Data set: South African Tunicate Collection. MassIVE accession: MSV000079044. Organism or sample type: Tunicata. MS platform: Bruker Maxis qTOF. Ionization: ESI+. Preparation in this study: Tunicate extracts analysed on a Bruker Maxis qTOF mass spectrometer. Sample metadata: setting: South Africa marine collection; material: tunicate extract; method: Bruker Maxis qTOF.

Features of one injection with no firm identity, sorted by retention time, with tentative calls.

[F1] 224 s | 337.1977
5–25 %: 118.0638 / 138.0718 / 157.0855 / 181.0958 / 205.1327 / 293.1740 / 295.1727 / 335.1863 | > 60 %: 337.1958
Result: Best ion formula, uncertain: C15H25N6O3+.

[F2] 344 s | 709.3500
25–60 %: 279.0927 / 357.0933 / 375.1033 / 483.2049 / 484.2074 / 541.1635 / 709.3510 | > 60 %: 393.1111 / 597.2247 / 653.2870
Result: Mass differences fit C4H8 to 653.2870.

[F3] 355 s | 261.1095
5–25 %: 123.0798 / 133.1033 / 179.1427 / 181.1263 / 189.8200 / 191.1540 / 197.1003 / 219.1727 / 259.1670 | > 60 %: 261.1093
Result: Best ion formula, uncertain: C13H18NaO4+.
